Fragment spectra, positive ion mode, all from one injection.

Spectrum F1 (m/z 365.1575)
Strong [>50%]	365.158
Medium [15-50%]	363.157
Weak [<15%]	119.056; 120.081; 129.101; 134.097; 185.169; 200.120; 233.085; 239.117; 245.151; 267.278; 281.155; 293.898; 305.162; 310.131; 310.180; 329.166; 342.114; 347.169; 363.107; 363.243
Small ions: 134.097 C9H12N+, 120.081 C8H10N+. It comes off at 44 s.

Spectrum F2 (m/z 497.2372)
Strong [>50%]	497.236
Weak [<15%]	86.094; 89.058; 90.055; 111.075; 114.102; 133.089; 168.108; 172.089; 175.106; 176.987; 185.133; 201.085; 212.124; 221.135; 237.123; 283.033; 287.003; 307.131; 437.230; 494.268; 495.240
Small ions: 90.055 C3H8NO2+. It comes off at 40 s.

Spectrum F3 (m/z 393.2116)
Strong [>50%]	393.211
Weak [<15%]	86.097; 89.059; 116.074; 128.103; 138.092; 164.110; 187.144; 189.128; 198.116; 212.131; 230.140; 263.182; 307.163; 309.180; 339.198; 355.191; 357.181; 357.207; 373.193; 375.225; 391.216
Small ions: 138.092 C8H12NO+, 89.059 C4H9O2+, 86.097 C5H12N+. It comes off at 36 s.

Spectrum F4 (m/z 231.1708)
Strong [>50%]	86.097 [C5H12N+ (C6H11NO3 lost)]
Medium [15-50%]	231.171 [precursor]
Weak [<15%]	87.097; 117.074; 118.082; 132.101; 180.978; 185.163; 213.161
Likely formula C11H22N2O3 ([M+H]+, ion C11H23N2O3+). A better scan would help confirm this. Estimated probability 0.75. It comes off at 34 s.

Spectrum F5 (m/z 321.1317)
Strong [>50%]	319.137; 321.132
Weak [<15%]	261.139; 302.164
Tentative composition C12H26KO7+. Another ion of the same compound would help confirm this. It comes off at 39 s.

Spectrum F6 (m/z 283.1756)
Strong [>50%]	89.060 [C4H9O2+ (C8H18O5 lost)]; 133.087 [C6H13O3+ (C6H14O4 lost)]
Medium [15-50%]	177.111; 283.175 [precursor]
Weak [<15%]	78.968; 90.066; 107.064; 134.090; 147.109; 178.112; 182.084; 195.124 [C8H19O5+ (C4H8O2 lost)]; 239.149 [C10H23O6+ (C2H4O lost)]; 245.122; 265.111; 281.148
Tentatively Hexaethylene glycol, OCCOCCOCCOCCOCCOCCO (C12H26O7, [M+H]+). A better scan would help confirm this. Estimated probability 0.52. It comes off at 41 s.
Possible structures for C12H26O7 [M+H]+ (probability): Hexaethylene glycol, OCCOCCOCCOCCOCCOCCO (0.52); other (0.48)

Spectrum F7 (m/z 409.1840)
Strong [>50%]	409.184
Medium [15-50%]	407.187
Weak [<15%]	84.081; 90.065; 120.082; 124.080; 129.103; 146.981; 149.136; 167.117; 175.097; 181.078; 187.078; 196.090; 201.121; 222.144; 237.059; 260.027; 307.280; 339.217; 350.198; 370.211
Small ions: 129.103 C6H13N2O+, 120.082 C8H10N+, 84.081 C5H10N+. It comes off at 41 s.

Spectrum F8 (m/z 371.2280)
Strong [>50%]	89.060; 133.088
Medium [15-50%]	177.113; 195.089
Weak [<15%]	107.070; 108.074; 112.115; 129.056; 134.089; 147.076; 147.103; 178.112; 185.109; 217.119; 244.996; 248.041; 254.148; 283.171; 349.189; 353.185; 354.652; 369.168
Tentative composition C16H35O9+. It comes off at 47 s.

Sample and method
Organism: Homo sapiens
Acquired on: maXis
Preparation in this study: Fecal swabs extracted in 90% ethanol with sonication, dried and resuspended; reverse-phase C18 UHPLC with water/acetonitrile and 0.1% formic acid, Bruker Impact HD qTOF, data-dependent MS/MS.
Sample: material: feces (swab extract); extract: 90% ethanol
Project: AMG 500 09202016
MassIVE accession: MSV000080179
